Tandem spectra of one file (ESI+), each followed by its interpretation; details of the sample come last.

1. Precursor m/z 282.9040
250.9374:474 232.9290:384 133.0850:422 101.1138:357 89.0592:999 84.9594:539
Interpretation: Reads as inorganic or metal-containing ion. A better scan would help confirm this. Confidence 0.78. RT = 864 s Energy setting: 35.

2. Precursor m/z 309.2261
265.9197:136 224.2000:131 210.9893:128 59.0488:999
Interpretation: Tentatively PPG (5), CC(O)COC(C)COC(C)COC(C)COC(C)CO (C15H32O6, [M+H]+). Confidence 0.51. RT = 868 s Energy setting: 35.
Candidates for C15H32O6 [M+H]+, with the chance of each: PPG (5), CC(O)COC(C)COC(C)COC(C)COC(C)CO 0.51; not listed 0.49
Assigned peaks: 59.0488: C3H7O+

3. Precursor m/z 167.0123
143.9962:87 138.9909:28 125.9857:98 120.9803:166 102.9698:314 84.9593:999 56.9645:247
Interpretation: Reads as inorganic or metal-containing ion. Confidence 0.80. RT = 869 s Energy setting: 35.

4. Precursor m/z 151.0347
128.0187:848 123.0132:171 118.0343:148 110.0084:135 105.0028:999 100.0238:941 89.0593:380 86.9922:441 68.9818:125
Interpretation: Probably not a sample metabolite as such: magnesium adduct ion, MgC5H7N2O2+. Confidence 0.79. The spectrum may be mixed. RT = 864 s Energy setting: 35.

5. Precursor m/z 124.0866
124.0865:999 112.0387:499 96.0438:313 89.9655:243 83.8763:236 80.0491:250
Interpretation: Composition C6H10N3+; not identified further. A better scan would help confirm this. RT = 869 s Energy setting: 35.

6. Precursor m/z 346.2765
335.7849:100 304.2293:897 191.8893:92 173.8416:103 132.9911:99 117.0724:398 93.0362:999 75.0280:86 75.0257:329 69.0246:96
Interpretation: Mass differences fit C3H6 to 304.2293. Tentative formulas, best first: C19H40NO2S+, score 0.30. RT = 867 s Energy setting: 35.

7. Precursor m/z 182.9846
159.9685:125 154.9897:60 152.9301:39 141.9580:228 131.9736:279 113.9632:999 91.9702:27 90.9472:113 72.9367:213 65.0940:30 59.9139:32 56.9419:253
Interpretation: Reads as inorganic or metal-containing ion. Confidence 0.80. RT = 865 s Energy setting: 35.

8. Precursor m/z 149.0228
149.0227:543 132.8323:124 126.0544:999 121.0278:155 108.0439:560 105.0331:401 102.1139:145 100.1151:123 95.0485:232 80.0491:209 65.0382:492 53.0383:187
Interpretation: Composition C8H5O3+; not identified further. Much of the strong signal is not assigned to this ion. The spectrum may be mixed. RT = 867 s Energy setting: 35.

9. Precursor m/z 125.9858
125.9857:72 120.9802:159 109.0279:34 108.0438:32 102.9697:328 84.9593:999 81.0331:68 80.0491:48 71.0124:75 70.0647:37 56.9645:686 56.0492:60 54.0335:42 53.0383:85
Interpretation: Probably not a sample metabolite as such: calcium adduct ion, CaC3H4NO2+. Confidence 0.65. RT = 867 s Energy setting: 35.

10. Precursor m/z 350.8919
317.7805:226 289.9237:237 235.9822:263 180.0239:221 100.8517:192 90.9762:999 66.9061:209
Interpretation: Reads as inorganic or metal-containing ion. Confidence 0.65. RT = 869 s Energy setting: 35.

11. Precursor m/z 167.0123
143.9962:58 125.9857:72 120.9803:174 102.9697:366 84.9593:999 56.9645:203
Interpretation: Probably not a sample metabolite as such: calcium adduct ion, CaC5H7N2O2+. Confidence 0.75. RT = 865 s Energy setting: 35.

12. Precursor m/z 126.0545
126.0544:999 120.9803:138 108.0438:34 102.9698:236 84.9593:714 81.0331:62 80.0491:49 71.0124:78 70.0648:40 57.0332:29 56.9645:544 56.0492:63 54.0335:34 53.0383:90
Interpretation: Composition C6H8NO2+; not identified further. Much of the strong signal is not assigned to this ion. The spectrum may be mixed. RT = 866 s Energy setting: 35.

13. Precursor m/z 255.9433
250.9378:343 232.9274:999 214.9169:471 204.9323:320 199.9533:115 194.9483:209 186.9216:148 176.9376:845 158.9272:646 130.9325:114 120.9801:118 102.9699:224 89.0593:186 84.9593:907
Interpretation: Reads as inorganic or metal-containing ion. Confidence 0.80. RT = 866 s Energy setting: 35.

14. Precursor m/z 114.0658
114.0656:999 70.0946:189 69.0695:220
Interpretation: Best ion formula, uncertain: C4H8N3O+. A better scan would help confirm this. The spectrum may be mixed. RT = 866 s Energy setting: 35.

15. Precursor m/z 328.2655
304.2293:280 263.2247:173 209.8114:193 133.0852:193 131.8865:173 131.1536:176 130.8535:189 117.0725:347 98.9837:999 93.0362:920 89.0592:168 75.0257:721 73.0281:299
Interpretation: No annotation. RT = 866 s Energy setting: 35.

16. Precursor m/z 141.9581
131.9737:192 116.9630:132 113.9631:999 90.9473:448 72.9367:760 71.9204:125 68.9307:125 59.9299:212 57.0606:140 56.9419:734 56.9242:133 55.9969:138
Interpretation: Reads as inorganic or metal-containing ion. Confidence 0.80. RT = 866 s Energy setting: 35.

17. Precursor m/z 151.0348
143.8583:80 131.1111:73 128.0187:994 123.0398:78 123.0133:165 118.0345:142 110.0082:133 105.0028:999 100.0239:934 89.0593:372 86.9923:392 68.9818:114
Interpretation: Probably not a sample metabolite as such: magnesium adduct ion, MgC5H7N2O2+. Confidence 0.79. The spectrum may be mixed. RT = 868 s Energy setting: 35.

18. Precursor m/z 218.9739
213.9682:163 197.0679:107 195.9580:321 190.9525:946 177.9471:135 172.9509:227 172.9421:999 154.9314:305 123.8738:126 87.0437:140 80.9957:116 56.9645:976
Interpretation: Reads as inorganic or metal-containing ion. Confidence 0.80. RT = 865 s Energy setting: 35.

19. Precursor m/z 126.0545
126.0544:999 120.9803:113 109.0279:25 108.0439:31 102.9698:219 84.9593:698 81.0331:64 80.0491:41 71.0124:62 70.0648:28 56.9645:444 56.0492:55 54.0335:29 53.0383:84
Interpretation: Composition C6H8NO2+; not identified further. Much of the strong signal is not assigned to this ion. The spectrum may be mixed. RT = 870 s Energy setting: 35.

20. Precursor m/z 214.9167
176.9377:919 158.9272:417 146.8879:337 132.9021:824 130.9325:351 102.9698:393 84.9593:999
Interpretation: Reads as inorganic or metal-containing ion. Confidence 0.80. RT = 870 s Energy setting: 35.

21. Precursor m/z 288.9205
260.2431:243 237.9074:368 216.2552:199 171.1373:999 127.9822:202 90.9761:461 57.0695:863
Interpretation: No annotation. RT = 868 s Energy setting: 35.

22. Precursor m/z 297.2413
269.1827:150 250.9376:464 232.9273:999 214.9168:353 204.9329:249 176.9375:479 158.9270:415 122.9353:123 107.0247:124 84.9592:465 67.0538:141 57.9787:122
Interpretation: Reads as inorganic or metal-containing ion. Confidence 0.80. RT = 864 s Energy setting: 35.

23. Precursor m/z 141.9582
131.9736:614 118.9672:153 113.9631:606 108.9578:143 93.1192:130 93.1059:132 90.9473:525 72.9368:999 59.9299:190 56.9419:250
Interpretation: Reads as inorganic or metal-containing ion. Confidence 0.80. RT = 869 s Energy setting: 35.

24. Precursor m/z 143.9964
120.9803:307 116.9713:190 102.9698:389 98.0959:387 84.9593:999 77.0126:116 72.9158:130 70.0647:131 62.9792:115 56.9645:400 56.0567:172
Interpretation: Reads as inorganic or metal-containing ion. Confidence 0.80. RT = 865 s Energy setting: 35.

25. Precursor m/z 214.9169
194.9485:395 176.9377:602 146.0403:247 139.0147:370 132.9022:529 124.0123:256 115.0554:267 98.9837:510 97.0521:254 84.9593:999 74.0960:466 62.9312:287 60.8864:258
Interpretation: Best ion formula, uncertain: C5HClNaO4S+. A better scan would help confirm this. Much of the strong signal is not assigned to this ion. RT = 866 s Energy setting: 35.

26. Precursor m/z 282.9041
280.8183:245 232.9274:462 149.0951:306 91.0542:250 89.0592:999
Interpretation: Reads as inorganic or metal-containing ion. A better scan would help confirm this. Confidence 0.78. RT = 867 s Energy setting: 35.

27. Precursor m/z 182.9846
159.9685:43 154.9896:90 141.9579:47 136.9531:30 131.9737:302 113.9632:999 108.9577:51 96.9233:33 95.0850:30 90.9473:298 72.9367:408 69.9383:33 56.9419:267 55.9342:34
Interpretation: Reads as inorganic or metal-containing ion. Confidence 0.80. RT = 869 s Energy setting: 35.

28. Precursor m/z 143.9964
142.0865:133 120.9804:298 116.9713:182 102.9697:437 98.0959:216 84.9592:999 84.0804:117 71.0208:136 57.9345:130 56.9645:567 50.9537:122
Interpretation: Reads as inorganic or metal-containing ion. Confidence 0.80. RT = 868 s Energy setting: 35.

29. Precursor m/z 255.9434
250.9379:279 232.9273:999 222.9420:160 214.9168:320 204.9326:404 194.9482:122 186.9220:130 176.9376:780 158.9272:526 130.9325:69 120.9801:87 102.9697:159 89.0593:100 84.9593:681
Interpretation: Reads as inorganic or metal-containing ion. Confidence 0.80. RT = 869 s Energy setting: 35.

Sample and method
Species: Homo sapiens
Acquired on: Obitrap ID-X Tribrid
Run details: method: HILIC, positive ESI, metabolomics; time: 2-10 days (fresh, pre-placement); material: tibial bone; decomposition stage: Fresh; clinical group: deceased body donor
Dataset: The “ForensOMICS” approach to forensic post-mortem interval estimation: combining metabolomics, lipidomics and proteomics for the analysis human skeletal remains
